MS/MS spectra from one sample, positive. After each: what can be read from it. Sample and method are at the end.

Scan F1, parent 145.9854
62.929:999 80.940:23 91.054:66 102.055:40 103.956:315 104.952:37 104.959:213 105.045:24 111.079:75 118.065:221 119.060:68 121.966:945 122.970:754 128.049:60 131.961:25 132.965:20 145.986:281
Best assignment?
Likely inorganic or metal-containing ion. Retention time: 5.4 min.

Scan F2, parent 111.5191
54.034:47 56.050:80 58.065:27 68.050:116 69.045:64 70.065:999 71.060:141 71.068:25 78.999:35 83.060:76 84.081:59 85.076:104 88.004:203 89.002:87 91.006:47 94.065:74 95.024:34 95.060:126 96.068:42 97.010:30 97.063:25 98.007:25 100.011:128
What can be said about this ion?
No confident formula. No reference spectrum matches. Retention time: 5.5 min.

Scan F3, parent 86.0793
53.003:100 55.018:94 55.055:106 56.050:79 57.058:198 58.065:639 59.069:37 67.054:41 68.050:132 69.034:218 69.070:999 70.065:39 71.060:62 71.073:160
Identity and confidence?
Best ion formula, uncertain: C4H9N2+. The selected precursor is its M+1 isotope peak. Retention time: 5.5 min.

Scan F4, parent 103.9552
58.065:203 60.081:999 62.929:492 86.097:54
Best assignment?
No confident formula. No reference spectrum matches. Retention time: 5.6 min.

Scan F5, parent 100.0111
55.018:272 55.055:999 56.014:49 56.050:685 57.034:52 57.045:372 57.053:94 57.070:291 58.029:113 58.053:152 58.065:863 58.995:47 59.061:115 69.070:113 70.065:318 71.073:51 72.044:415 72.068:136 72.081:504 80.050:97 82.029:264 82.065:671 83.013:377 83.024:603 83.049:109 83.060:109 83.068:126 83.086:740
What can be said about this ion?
No confident formula. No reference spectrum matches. Retention time: 5.6 min.

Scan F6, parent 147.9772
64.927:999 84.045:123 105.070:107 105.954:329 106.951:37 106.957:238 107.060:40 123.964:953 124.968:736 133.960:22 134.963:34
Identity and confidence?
Likely inorganic or metal-containing ion. Retention time: 5.6 min.

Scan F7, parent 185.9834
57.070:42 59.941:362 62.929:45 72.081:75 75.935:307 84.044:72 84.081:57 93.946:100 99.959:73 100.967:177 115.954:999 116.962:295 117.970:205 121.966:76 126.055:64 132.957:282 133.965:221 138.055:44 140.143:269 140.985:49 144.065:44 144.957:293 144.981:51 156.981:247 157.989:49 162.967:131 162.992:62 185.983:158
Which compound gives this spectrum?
Likely inorganic or metal-containing ion. This scan alone may not settle the call. Retention time: 5.6 min.

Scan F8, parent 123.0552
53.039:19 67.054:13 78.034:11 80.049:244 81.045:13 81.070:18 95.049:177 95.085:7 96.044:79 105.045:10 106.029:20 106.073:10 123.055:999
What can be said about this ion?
Tentatively Nicotinamide, NC(=O)c1cccnc1 or a related isomer (C6H6N2O, [M+H]+). Likely class: Pyridines and derivatives. Retention time: 5.7 min.
Candidates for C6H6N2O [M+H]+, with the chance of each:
- Nicotinamide, NC(=O)c1cccnc1 41%
- not listed 59%
Annotated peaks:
- m/z 53.039 C4H5+ loss of C2H2N2O
- m/z 67.054 C5H7+ loss of CN2O
- m/z 78.034 C5H4N+ loss of CH3NO
- m/z 80.049 C5H6N+ loss of HNCO
- m/z 81.045 C4H5N2+ loss of C2H2O
- m/z 96.044 C5H6NO+ loss of HCN
- m/z 106.029 C6H4NO+ loss of NH3
- m/z 123.055 C6H7N2O+ (precursor)

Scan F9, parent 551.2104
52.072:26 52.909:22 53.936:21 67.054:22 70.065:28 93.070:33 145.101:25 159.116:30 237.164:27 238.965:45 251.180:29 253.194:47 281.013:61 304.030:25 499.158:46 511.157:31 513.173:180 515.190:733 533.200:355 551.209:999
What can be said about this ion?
Neutral losses: H2O to 533.200, 2 H2O to 515.190. No confident formula. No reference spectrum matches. Retention time: 5.8 min.

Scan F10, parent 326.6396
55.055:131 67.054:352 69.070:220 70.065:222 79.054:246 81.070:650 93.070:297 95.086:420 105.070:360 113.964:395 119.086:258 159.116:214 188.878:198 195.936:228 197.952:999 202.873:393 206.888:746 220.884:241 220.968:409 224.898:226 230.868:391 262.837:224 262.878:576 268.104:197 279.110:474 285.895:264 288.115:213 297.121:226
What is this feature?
By mass alone: 119.086 C9H11+, 105.070 C8H9+, 95.086 C7H11+, 93.070 C7H9+, 81.070 C6H9+, 79.054 C6H7+, 70.065 C4H8N+, 69.070 C5H9+, 67.054 C5H7+, 55.055 C4H7+. Commonly read as 70.065 (proline immonium), though other structures fit. No confident formula. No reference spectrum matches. Retention time: 5.8 min.

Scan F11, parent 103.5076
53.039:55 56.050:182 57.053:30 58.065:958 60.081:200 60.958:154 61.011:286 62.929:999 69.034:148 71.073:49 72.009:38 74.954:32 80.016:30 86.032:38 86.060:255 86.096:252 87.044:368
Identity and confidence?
No confident formula. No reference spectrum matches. Retention time: 5.9 min.

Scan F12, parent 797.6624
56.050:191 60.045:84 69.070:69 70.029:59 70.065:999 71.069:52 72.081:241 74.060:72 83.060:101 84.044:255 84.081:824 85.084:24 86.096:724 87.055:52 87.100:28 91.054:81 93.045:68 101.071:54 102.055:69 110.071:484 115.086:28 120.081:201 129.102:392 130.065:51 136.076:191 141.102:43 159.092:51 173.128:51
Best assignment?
By mass alone: 173.128 C8H17N2O2+, 159.092 C10H11N2+, 136.076 C8H10NO+, 130.065 C9H8N+, 129.102 C6H13N2O+, 120.081 C8H10N+, 110.071 C5H8N3+, 102.055 C4H8NO2+, 101.071 C4H9N2O+, 93.045 C5H5N2+, 91.054 C7H7+, 87.055 C3H7N2O+, 86.096 C5H12N+, 84.081 C5H10N+, 84.044 C4H6NO+, 83.060 C4H7N2+, 74.060 C3H8NO+, 72.081 C4H10N+, 70.065 C4H8N+, 70.029 C3H4NO+, 69.070 C5H9+, 60.045 C2H6NO+, 56.050 C3H6N+. Commonly read as 136.076 (tyrosine immonium), 120.081 (phenylalanine immonium), 110.071 (histidine immonium), though other structures fit. No confident formula. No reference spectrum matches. Retention time: 6.0 min.

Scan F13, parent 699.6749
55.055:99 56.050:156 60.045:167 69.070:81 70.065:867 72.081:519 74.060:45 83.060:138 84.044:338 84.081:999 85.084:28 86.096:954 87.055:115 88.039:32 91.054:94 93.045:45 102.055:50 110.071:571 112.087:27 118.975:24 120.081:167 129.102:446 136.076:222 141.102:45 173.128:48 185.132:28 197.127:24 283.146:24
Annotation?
By mass alone: 136.076 C8H10NO+, 129.102 C6H13N2O+, 120.081 C8H10N+, 110.071 C5H8N3+, 91.054 C7H7+, 87.055 C3H7N2O+, 86.096 C5H12N+, 84.081 C5H10N+, 84.044 C4H6NO+, 83.060 C4H7N2+, 72.081 C4H10N+, 70.065 C4H8N+, 69.070 C5H9+, 60.045 C2H6NO+, 56.050 C3H6N+, 55.055 C4H7+. Commonly read as 136.076 (tyrosine immonium), 120.081 (phenylalanine immonium), 110.071 (histidine immonium), though other structures fit. Tentative formulas, best first: C46H87N2O2+ 0.44. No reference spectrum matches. Retention time: 6.1 min.

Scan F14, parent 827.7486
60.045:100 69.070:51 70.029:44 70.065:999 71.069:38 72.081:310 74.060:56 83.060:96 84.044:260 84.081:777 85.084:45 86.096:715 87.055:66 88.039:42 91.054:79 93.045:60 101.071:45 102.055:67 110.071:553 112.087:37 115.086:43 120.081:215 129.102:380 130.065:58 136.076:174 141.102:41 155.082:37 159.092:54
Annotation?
By mass alone: 159.092 C10H11N2+, 136.076 C8H10NO+, 130.065 C9H8N+, 129.102 C6H13N2O+, 120.081 C8H10N+, 110.071 C5H8N3+, 102.055 C4H8NO2+, 93.045 C5H5N2+, 91.054 C7H7+, 87.055 C3H7N2O+, 86.096 C5H12N+, 84.081 C5H10N+, 84.044 C4H6NO+, 83.060 C4H7N2+, 74.060 C3H8NO+, 72.081 C4H10N+, 70.065 C4H8N+, 69.070 C5H9+, 60.045 C2H6NO+. Commonly read as 136.076 (tyrosine immonium), 120.081 (phenylalanine immonium), 110.071 (histidine immonium), though other structures fit. No confident formula. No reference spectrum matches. Retention time: 6.1 min.

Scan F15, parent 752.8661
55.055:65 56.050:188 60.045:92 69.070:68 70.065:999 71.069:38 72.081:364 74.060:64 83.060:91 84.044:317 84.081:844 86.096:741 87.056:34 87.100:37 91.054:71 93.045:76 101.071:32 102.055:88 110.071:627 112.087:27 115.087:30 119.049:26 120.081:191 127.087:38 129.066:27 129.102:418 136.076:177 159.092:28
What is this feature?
By mass alone: 136.076 C8H10NO+, 129.102 C6H13N2O+, 120.081 C8H10N+, 110.071 C5H8N3+, 102.055 C4H8NO2+, 93.045 C5H5N2+, 91.054 C7H7+, 86.096 C5H12N+, 84.081 C5H10N+, 84.044 C4H6NO+, 83.060 C4H7N2+, 74.060 C3H8NO+, 72.081 C4H10N+, 70.065 C4H8N+, 69.070 C5H9+, 60.045 C2H6NO+, 56.050 C3H6N+, 55.055 C4H7+. Commonly read as 136.076 (tyrosine immonium), 120.081 (phenylalanine immonium), 110.071 (histidine immonium), though other structures fit. No confident formula. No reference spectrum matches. Retention time: 6.1 min.

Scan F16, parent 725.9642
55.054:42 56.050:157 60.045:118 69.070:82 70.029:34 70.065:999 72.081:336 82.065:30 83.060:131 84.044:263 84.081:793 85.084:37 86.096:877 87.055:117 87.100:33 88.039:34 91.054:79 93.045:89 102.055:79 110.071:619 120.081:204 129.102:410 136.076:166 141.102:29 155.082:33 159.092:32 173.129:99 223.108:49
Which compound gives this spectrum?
By mass alone: 173.129 C8H17N2O2+, 136.076 C8H10NO+, 129.102 C6H13N2O+, 120.081 C8H10N+, 110.071 C5H8N3+, 102.055 C4H8NO2+, 93.045 C5H5N2+, 91.054 C7H7+, 87.055 C3H7N2O+, 86.096 C5H12N+, 84.081 C5H10N+, 84.044 C4H6NO+, 83.060 C4H7N2+, 72.081 C4H10N+, 70.065 C4H8N+, 69.070 C5H9+, 60.045 C2H6NO+, 56.050 C3H6N+. Commonly read as 136.076 (tyrosine immonium), 120.081 (phenylalanine immonium), 110.071 (histidine immonium), though other structures fit. No confident formula. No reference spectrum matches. Retention time: 6.1 min.

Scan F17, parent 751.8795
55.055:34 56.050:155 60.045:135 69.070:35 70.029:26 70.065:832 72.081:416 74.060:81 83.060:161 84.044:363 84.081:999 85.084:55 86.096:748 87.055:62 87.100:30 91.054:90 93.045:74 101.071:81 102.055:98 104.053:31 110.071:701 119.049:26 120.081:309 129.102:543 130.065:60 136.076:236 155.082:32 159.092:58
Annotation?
By mass alone: 159.092 C10H11N2+, 136.076 C8H10NO+, 130.065 C9H8N+, 129.102 C6H13N2O+, 120.081 C8H10N+, 110.071 C5H8N3+, 102.055 C4H8NO2+, 101.071 C4H9N2O+, 93.045 C5H5N2+, 91.054 C7H7+, 87.055 C3H7N2O+, 86.096 C5H12N+, 84.081 C5H10N+, 84.044 C4H6NO+, 83.060 C4H7N2+, 74.060 C3H8NO+, 72.081 C4H10N+, 70.065 C4H8N+, 60.045 C2H6NO+, 56.050 C3H6N+. Commonly read as 136.076 (tyrosine immonium), 120.081 (phenylalanine immonium), 110.071 (histidine immonium), though other structures fit. No confident formula. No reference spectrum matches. Retention time: 6.2 min.

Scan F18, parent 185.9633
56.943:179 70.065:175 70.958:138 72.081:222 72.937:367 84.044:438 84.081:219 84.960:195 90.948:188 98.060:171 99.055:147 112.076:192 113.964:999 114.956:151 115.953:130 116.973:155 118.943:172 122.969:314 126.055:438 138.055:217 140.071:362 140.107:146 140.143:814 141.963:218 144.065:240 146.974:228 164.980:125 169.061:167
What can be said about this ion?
Likely inorganic or metal-containing ion. This scan alone may not settle the call. Retention time: 6.2 min.

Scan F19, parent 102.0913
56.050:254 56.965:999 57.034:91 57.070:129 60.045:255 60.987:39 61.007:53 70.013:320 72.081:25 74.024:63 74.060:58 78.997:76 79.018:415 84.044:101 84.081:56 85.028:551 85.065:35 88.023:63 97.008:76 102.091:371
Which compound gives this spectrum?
Composition C5H12NO+; not identified further. Some main peaks are unassigned, so the spectrum may be mixed. Retention time: 6.5 min.

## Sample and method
Species: Mus musculus
Instrument: Q Exactive
Treatment: Trypanosoma cruzi infection
Time: 12 days post infection
Material: small intestine contents
Method: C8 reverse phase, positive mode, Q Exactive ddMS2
Dataset: Mice GIMap Small-Intestine Positive
Accession: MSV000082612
